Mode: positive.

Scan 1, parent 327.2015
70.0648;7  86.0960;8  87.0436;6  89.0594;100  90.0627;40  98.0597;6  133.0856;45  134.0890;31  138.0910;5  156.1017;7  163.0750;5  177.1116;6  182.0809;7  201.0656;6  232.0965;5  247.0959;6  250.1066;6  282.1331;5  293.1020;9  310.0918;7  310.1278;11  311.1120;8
[M+H]+ of C14H30O8; best candidate, uncertain: heptaethylene glycol, OCCOCCOCCOCCOCCOCCOCCO. Class: Organooxygen compounds. Confidence 0.69. RT 3.0 min.
Structure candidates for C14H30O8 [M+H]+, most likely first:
  heptaethylene glycol, OCCOCCOCCOCCOCCOCCOCCO (0.69)
  other (0.31)
Fragment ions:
  87.0436 C4H7O2+
  89.0594 C4H9O2+
  133.0856 C6H13O3+
  163.0750 C10H11O2+
  177.1116 C8H17O4+

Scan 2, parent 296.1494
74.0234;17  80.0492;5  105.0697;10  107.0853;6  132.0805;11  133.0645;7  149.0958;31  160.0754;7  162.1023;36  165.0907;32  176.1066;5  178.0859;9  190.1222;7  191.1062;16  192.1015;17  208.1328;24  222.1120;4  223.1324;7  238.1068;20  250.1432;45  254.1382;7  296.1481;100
Likely formula C15H21NO5 ([M+H]+, ion C15H22NO5+). Confidence 0.87. RT 3.0 min.
Fragment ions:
  74.0234 C2H4NO2+
  80.0492 C5H6N+
  105.0697 C8H9+
  107.0853 C8H11+
  132.0805 C9H10N+
  133.0645 C9H9O+
  149.0958 C10H13O+
  160.0754 C10H10NO+
  165.0907 C10H13O2+
  176.1066 C11H14NO+
  178.0859 C10H12NO2+
  190.1222 C12H16NO+
  191.1062 C12H15O2+
  192.1015 C11H14NO2+
  208.1328 C12H18NO2+ (C3H4O3 lost)
  222.1120 C12H16NO3+ (C3H6O2 lost)
  223.1324 C13H19O3+ (C2H3NO2 lost)
  238.1068 C12H16NO4+ (C3H6O lost)
  250.1432 C14H20NO3+ (CH2O2 lost)
  254.1382 C13H20NO4+ (C2H2O lost)
  296.1481 C15H22NO5+ (precursor)

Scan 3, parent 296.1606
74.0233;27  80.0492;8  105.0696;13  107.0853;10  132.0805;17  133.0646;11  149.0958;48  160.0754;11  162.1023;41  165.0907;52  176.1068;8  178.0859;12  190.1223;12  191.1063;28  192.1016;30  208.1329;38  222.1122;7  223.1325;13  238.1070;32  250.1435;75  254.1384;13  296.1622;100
Ranked ion formulas (unconfirmed): C14H22N3O4+ (score 0.82, explains 100%). Top candidate: [M+H]+ of C14H21N3O4. Under C14H22N3O4+: peaks explained: 254.1384 C13H20NO4+, 238.1070 C12H16NO4+, 223.1325 C13H19O3+, 222.1122 C12H16NO3+, 208.1329 C12H18NO2+, 192.1016 C11H14NO2+, 191.1063 C12H15O2+, 190.1223 C12H16NO+, 178.0859 C10H12NO2+, 176.1068 C11H14NO+, 165.0907 C10H13O2+, 162.1023 C9H12N3+, 160.0754 C10H10NO+, 149.0958 C10H13O+, 133.0646 C9H9O+, 132.0805 C9H10N+, 107.0853 C8H11+, 105.0696 C8H9+, 80.0492 C5H6N+, 74.0233 C2H4NO2+. RT 3.0 min.

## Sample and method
Instrument: Orbitrap Fusion Lumos
Study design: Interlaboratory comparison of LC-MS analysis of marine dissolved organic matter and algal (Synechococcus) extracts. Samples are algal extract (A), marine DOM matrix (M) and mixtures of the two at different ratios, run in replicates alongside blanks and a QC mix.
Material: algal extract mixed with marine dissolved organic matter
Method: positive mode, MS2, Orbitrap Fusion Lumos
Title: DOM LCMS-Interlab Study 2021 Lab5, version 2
